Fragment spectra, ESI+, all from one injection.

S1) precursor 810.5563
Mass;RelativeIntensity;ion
117.0909;0.03;
121.0646;0.09;C8H9O+
131.0703;0.12;C6H11O3+
133.0858;1.00;C6H13O3+
147.0805;0.11;C10H11O+
149.0960;0.06;C10H13O+
163.1117;0.03;
165.0910;0.13;C10H13O2+
167.1068;0.03;
175.0966;0.11;C8H15O4+
177.1120;0.32;C8H17O4+
191.1066;0.07;C12H15O2+
193.1221;0.05;C12H17O2+
209.1172;0.06;C12H17O3+
211.1329;0.05;C12H19O3+
221.1386;0.06;C10H21O5+
235.1329;0.03;
247.2057;0.46;C17H27O+
255.1593;0.03;
261.2217;0.02;
265.1643;0.02;
273.2213;0.11;C19H29O+
289.2524;0.06;C20H33O+
291.2318;0.79;C19H31O2+
317.2474;0.05;C21H33O2+
335.2577;0.08;C21H35O3+
793.5310;0.03;
810.5566;0.06;precursor
ID: Tentatively CCCCCCCCCc1ccc(OCCOCCOCCOCCOCCOCCOCCOCCOCCOCCOCCOCCOCCO)cc1 or a related isomer (C41H76O14, [M+NH4]+). Class: Phenol ethers. (p = 0.53). It comes off at 6.1 min.
Chance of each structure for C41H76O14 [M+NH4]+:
  38% CCCCCCCCCc1ccc(OCCOCCOCCOCCOCCOCCOCCOCCOCCOCCOCCOCCOCCO)cc1
  6% CCC(C)CCC(CC)c1ccc(OCCOCCOCCOCCOCCOCCOCCOCCOCCOCCOCCOCCOCCO)cc1
  5% CCCCCCC(C)(C)c1ccc(OCCOCCOCCOCCOCCOCCOCCOCCOCCOCCOCCOCCOCCO)cc1
  4% CCCCCC(C)(CC)c1ccc(OCCOCCOCCOCCOCCOCCOCCOCCOCCOCCOCCOCCOCCO)cc1
  47% none of these

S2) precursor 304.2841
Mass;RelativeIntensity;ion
88.0279;0.02;
104.0662;0.01;
106.1332;0.02;
116.0785;0.06;
117.1074;0.02;
118.1027;0.03;
122.0483;0.59;
256.2642;1.00;C16H34NO+
257.2166;0.01;
260.2413;0.03;
286.2558;0.37;
304.2845;0.44;precursor
ID: Best ion formula, uncertain: C17H38NO3+. (p = 0.66). It comes off at 6.2 min.

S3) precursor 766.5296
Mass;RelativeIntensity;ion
117.0908;0.03;
121.0647;0.17;C8H9O+
131.0703;0.11;C6H11O3+
133.0859;1.00;C6H13O3+
135.0804;0.04;
147.0804;0.15;C10H11O+
149.0960;0.09;C10H13O+
163.1118;0.06;C11H15O+
165.0910;0.18;C10H13O2+
167.1067;0.03;
175.0965;0.06;C8H15O4+
177.1121;0.23;C8H17O4+
191.1067;0.05;C12H15O2+
193.1222;0.05;C12H17O2+
207.1381;0.02;
209.1171;0.07;C12H17O3+
211.1329;0.03;
221.1394;0.02;
235.1332;0.02;
245.1895;0.02;
247.2057;0.68;C17H27O+
255.1594;0.02;
261.2212;0.02;
273.2210;0.09;C19H29O+
289.2526;0.05;C20H33O+
291.2318;0.83;C19H31O2+
317.2472;0.02;
335.2584;0.04;
ID: Tentatively CCCCCCCCCc1ccc(OCCOCCOCCOCCOCCOCCOCCOCCOCCOCCOCCOCCO)cc1 or a related isomer (C39H72O13, [M+NH4]+). Class: Phenol ethers. (p = 0.53). It comes off at 6.2 min.
Chance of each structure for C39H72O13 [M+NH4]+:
  36% CCCCCCCCCc1ccc(OCCOCCOCCOCCOCCOCCOCCOCCOCCOCCOCCOCCO)cc1
  4% CCC(C)CCC(CC)c1ccc(OCCOCCOCCOCCOCCOCCOCCOCCOCCOCCOCCOCCO)cc1
  3% CCCCCCC(C)(C)c1ccc(OCCOCCOCCOCCOCCOCCOCCOCCOCCOCCOCCOCCO)cc1
  57% none of these

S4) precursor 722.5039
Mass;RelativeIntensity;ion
117.0909;0.03;
121.0648;0.17;C8H9O+
131.0704;0.09;C6H11O3+
133.0860;1.00;C6H13O3+
134.0893;0.04;
135.0805;0.03;
147.0806;0.17;C10H11O+
149.0961;0.10;C10H13O+
163.1120;0.05;C11H15O+
165.0912;0.20;C10H13O2+
167.1067;0.03;
175.0967;0.06;C8H15O4+
177.1122;0.25;C8H17O4+
191.1068;0.06;C12H15O2+
193.1225;0.05;C12H17O2+
209.1174;0.08;C12H17O3+
211.1329;0.04;
221.1393;0.03;
235.1330;0.02;
245.1903;0.02;
247.2059;0.66;C17H27O+
248.2092;0.07;
273.2215;0.09;C19H29O+
289.2529;0.04;C20H33O+
291.2320;0.86;C19H31O2+
292.2353;0.10;
317.2476;0.03;
335.2582;0.04;
ID: Tentatively CCCCCCCCCc1ccc(OCCOCCOCCOCCOCCOCCOCCOCCOCCOCCOCCO)cc1 or a related isomer (C37H68O12, [M+NH4]+). (p = 0.53). It comes off at 6.2 min.
Chance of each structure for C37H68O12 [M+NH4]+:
  39% CCCCCCCCCc1ccc(OCCOCCOCCOCCOCCOCCOCCOCCOCCOCCOCCO)cc1
  5% CCCCCCC(C)(C)c1ccc(OCCOCCOCCOCCOCCOCCOCCOCCOCCOCCOCCO)cc1
  5% CCC(C)CCC(CC)c1ccc(OCCOCCOCCOCCOCCOCCOCCOCCOCCOCCOCCO)cc1
  4% CCCCCC(C)(CC)c1ccc(OCCOCCOCCOCCOCCOCCOCCOCCOCCOCCOCCO)cc1
  47% none of these

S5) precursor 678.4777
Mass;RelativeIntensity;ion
117.0909;0.02;
121.0646;0.19;C8H9O+
131.0702;0.08;C6H11O3+
133.0858;1.00;C6H13O3+
135.0803;0.03;
147.0804;0.15;C10H11O+
149.0960;0.08;C10H13O+
163.1118;0.05;C11H15O+
165.0909;0.23;C10H13O2+
167.1066;0.03;
175.0965;0.05;C8H15O4+
177.1120;0.24;C8H17O4+
191.1066;0.06;C12H15O2+
193.1222;0.05;C12H17O2+
209.1171;0.09;C12H17O3+
211.1327;0.03;
221.1388;0.04;C10H21O5+
235.1331;0.02;
245.1897;0.02;
247.2056;0.60;C17H27O+
248.2087;0.02;
255.1593;0.02;
273.2213;0.09;C19H29O+
289.2524;0.04;
291.2317;0.89;C19H31O2+
292.2352;0.04;
317.2472;0.03;
335.2577;0.04;C21H35O3+
ID: Tentatively CCCCCCCCCc1ccc(OCCOCCOCCOCCOCCOCCOCCOCCOCCOCCO)cc1 or a related isomer (C35H64O11, [M+NH4]+). (p = 0.53). It comes off at 6.3 min.
Chance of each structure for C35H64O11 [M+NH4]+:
  34% CCCCCCCCCc1ccc(OCCOCCOCCOCCOCCOCCOCCOCCOCCOCCO)cc1
  6% CC(C)CC(C)CC(C)c1ccc(OCCOCCOCCOCCOCCOCCOCCOCCOCCOCCO)cc1
  6% CCC(C)CCC(CC)c1ccc(OCCOCCOCCOCCOCCOCCOCCOCCOCCOCCO)cc1
  4% CCCCCCC(C)(C)c1ccc(OCCOCCOCCOCCOCCOCCOCCOCCOCCOCCO)cc1
  3% CC(C)CCCCCCc1ccc(OCCOCCOCCOCCOCCOCCOCCOCCOCCOCCO)cc1
  47% none of these

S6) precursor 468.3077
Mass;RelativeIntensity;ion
104.0698;0.14;C4H10NO2+
184.0335;0.33;
283.1537;0.04;
288.2706;0.01;
408.2517;0.02;
409.2797;0.01;
414.3275;0.01;
427.1224;0.02;
432.3167;0.02;
450.2735;1.00;
451.4219;0.29;
459.5406;0.02;
468.3111;0.01;precursor
ID: Ion formula C22H47NO7P+; adduct and structure open. A better scan would help confirm this. (p = 0.90). It comes off at 6.3 min.

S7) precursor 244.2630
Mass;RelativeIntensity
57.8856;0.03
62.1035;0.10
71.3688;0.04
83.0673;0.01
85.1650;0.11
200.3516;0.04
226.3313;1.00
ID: Best ion formula, uncertain: C15H34NO+. A better scan would help confirm this. Some main peaks are unassigned, so the spectrum may be mixed. It comes off at 6.4 min.

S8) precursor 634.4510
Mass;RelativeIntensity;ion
119.0490;0.01;
121.0647;0.21;C8H9O+
131.0703;0.07;C6H11O3+
133.0859;1.00;C6H13O3+
135.0803;0.03;
147.0805;0.14;C10H11O+
149.0961;0.07;C10H13O+
163.1120;0.04;C11H15O+
165.0911;0.26;C10H13O2+
167.1068;0.03;
175.0967;0.04;
177.1121;0.24;C8H17O4+
191.1066;0.05;C12H15O2+
193.1224;0.04;
207.1383;0.01;
209.1172;0.11;C12H17O3+
211.1328;0.02;
221.1386;0.03;
235.1332;0.02;
245.1900;0.02;
247.2058;0.58;C17H27O+
273.2213;0.08;C19H29O+
289.2525;0.03;
291.2320;0.86;C19H31O2+
317.2473;0.02;
335.2581;0.05;C21H35O3+
491.2853;0.02;
617.4261;0.02;
ID: [M+NH4]+ of C33H60O10; best candidate, uncertain: Nonoxynol-9, CCCCCCCCCc1ccc(OCCOCCOCCOCCOCCOCCOCCOCCOCCO)cc1. (p = 0.52). It comes off at 6.5 min.
Chance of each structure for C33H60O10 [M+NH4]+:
  52% Nonoxynol-9, CCCCCCCCCc1ccc(OCCOCCOCCOCCOCCOCCOCCOCCOCCO)cc1
  7% CCC(C)CCC(CC)c1ccc(OCCOCCOCCOCCOCCOCCOCCOCCOCCO)cc1
  6% CCC(C)CC(C)(CC)c1ccc(OCCOCCOCCOCCOCCOCCOCCOCCOCCO)cc1
  5% CCCCCCC(C)(C)c1ccc(OCCOCCOCCOCCOCCOCCOCCOCCOCCO)cc1
  30% none of these

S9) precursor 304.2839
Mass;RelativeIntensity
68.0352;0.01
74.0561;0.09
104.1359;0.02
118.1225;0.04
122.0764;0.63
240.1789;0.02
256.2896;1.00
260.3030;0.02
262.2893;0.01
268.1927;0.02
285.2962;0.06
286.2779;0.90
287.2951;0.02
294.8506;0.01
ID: Best ion formula, uncertain: C17H38NO3+. A better scan would help confirm this. Some main peaks are unassigned, so the spectrum may be mixed. It comes off at 6.5 min.

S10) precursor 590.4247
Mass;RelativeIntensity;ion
104.1067;0.09;
121.0646;0.27;C8H9O+
131.0704;0.05;C6H11O3+
133.0858;1.00;
135.0803;0.03;
147.0804;0.15;C10H11O+
149.0960;0.07;C10H13O+
163.1118;0.04;
165.0909;0.35;C10H13O2+
167.1067;0.03;
175.0966;0.02;
177.1119;0.25;
191.1066;0.05;C12H15O2+
193.1225;0.03;
209.1171;0.16;C12H17O3+
211.1331;0.03;
221.1388;0.03;
235.1324;0.02;
247.2056;0.53;C17H27O+
273.2210;0.06;C19H29O+
289.2524;0.03;
291.2318;0.89;C19H31O2+
335.2577;0.06;
359.2069;0.02;
403.2323;0.02;
447.2585;0.06;C22H39O9+
531.2477;0.21;
573.4005;0.03;
ID: Tentatively CCCCCCCCCc1ccc(OCCOCCOCCOCCOCCOCCOCCOCCO)cc1 or a related isomer (C31H56O9, [M+NH4]+). (p = 0.52). It comes off at 6.6 min.
Chance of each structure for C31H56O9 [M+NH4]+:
  40% CCCCCCCCCc1ccc(OCCOCCOCCOCCOCCOCCOCCOCCO)cc1
  8% CCCCCCC(C)(C)c1ccc(OCCOCCOCCOCCOCCOCCOCCOCCO)cc1
  4% CCCCC(CCCC)c1ccc(OCCOCCOCCOCCOCCOCCOCCOCCO)cc1
  4% CCC(C)CCC(CC)c1ccc(OCCOCCOCCOCCOCCOCCOCCOCCO)cc1
  44% none of these

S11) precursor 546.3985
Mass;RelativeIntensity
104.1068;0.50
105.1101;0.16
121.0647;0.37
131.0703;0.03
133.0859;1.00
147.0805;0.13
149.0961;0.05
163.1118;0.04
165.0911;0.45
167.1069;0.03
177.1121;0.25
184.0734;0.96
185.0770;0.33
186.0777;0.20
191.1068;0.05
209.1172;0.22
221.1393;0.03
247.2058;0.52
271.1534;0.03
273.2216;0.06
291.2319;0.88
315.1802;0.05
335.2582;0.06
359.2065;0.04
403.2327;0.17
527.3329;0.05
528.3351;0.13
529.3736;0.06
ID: Fragments with one fitting formula: 133.0859 C6H13O3+, 121.0647 C8H9O+, 104.1068 C5H14NO+. It comes off at 6.6 min.

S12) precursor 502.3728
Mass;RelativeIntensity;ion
91.0538;0.02;
93.0697;0.03;
119.0855;0.03;
121.0647;0.53;C8H9O+
129.0547;0.02;
133.0859;1.00;
135.0804;0.02;
147.0805;0.15;C10H11O+
149.0961;0.06;C10H13O+
163.0156;0.03;
163.1119;0.04;C11H15O+
165.0911;0.77;C10H13O2+
167.1066;0.03;
177.1121;0.26;
191.1066;0.04;
203.1797;0.03;
209.1172;0.31;C12H17O3+
221.1397;0.02;
247.2058;0.50;C17H27O+
271.1539;0.10;C14H23O5+
273.2211;0.04;
291.2320;0.87;
315.1802;0.07;C16H27O6+
335.2583;0.05;
359.2064;0.51;C18H31O7+
361.2736;0.20;
443.2558;0.12;
485.3476;0.09;C27H49O7+
ID: Tentatively CCCCCCCCCc1ccc(OCCOCCOCCOCCOCCOCCO)cc1 or a related isomer (C27H48O7, [M+NH4]+). Class: Benzene and substituted derivatives. (p = 0.51). It comes off at 6.6 min.
Chance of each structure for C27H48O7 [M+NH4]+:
  37% CCCCCCCCCc1ccc(OCCOCCOCCOCCOCCOCCO)cc1
  29% CCCCCCC(C)(C)c1ccc(OCCOCCOCCOCCOCCOCCO)cc1
  4% CCC(C)CCC(CC)c1ccc(OCCOCCOCCOCCOCCOCCO)cc1
  30% none of these

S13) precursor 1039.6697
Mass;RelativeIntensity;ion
104.1068;0.56;C5H14NO+
105.1101;0.03;
124.9999;0.04;
184.0734;1.00;C5H15NO4P+
185.0770;0.05;
258.1105;0.04;
337.2744;0.03;
502.3302;0.17;
503.3336;0.05;
520.3405;0.78;
521.3431;0.21;
522.3457;0.03;
ID: Best ion formula, uncertain: C52H101N2O14P2+. (p = 0.84). It comes off at 6.7 min.

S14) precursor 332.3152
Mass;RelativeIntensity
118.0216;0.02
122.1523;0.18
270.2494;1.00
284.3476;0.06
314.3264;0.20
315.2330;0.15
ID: Ion formula C19H42NO3+; adduct and structure open. A better scan would help confirm this. Some main peaks are unassigned, so the spectrum may be mixed. It comes off at 6.8 min.

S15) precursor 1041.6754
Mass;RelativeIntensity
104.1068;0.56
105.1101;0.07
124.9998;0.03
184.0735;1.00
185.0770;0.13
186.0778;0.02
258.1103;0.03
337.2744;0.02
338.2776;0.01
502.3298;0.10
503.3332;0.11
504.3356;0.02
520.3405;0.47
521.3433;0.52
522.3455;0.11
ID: Best ion formula, uncertain: C52H101N2O14P2+. What was isolated is the M+2 isotope of that ion. (p = 0.79). It comes off at 6.8 min.

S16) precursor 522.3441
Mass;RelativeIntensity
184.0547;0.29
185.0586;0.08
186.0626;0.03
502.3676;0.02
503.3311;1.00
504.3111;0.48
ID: Best ion formula, uncertain: C26H51NO7P+. What was isolated is the M+2 isotope of that ion. It comes off at 6.8 min.

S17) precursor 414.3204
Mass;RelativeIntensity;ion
93.0693;0.02;
121.0646;0.50;C8H9O+
133.0858;0.31;
147.0804;0.06;C10H11O+
149.0953;0.02;
165.0910;0.59;C10H13O2+
177.1122;0.07;
183.1013;0.06;C10H15O3+
209.1171;0.19;C12H17O3+
226.2525;0.01;
227.1279;0.05;C12H19O4+
247.2058;0.10;
271.1538;1.00;C14H23O5+
291.2320;0.12;
301.1404;0.02;
397.2922;0.01;
ID: Likely formula C23H40O5 ([M+NH4]+, ion C23H44NO5+). (p = 0.97). It comes off at 6.9 min.
Chance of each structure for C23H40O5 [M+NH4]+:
  30% CCCCCCC(C)(C)c1ccc(OCCOCCOCCOCCO)cc1
  70% none of these

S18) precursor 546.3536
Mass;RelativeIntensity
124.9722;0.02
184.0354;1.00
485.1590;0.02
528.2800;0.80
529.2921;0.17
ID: Best ion formula, uncertain: C28H53NO7P+. A better scan would help confirm this. It comes off at 6.9 min.

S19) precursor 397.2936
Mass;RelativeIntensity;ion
93.0696;0.05;C7H9+
95.0490;0.01;
105.0332;0.01;
119.0492;0.02;
119.0854;0.02;
121.0646;1.00;C8H9O+
133.0858;0.41;
135.0804;0.02;
147.0804;0.12;C10H11O+
149.0236;0.01;
149.0959;0.03;
163.1117;0.02;
165.0909;0.79;C10H13O2+
177.1118;0.06;
183.1015;0.07;C10H15O3+
209.1171;0.19;C12H17O3+
227.1278;0.05;C12H19O4+
240.9802;0.03;
247.2056;0.21;C17H27O+
266.9589;0.03;
271.1537;0.45;C14H23O5+
291.2318;0.17;C19H31O2+
ID: Tentatively nonoxynol 4, CCCCCCCCCc1ccc(OCCOCCOCCOCCO)cc1 or a related isomer (C23H40O5, [M+H]+). (p = 0.50). It comes off at 6.9 min.
Chance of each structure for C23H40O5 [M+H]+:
  8% nonoxynol 4, CCCCCCCCCc1ccc(OCCOCCOCCOCCO)cc1
  6% CCCCCCC(C)(C)c1ccc(OCCOCCOCCOCCO)cc1
  86% none of these

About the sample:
Organism or sample type: Homo sapiens
Method: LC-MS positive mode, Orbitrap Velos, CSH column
Material: plasma
Extract: modified Folch chloroform/methanol
Project: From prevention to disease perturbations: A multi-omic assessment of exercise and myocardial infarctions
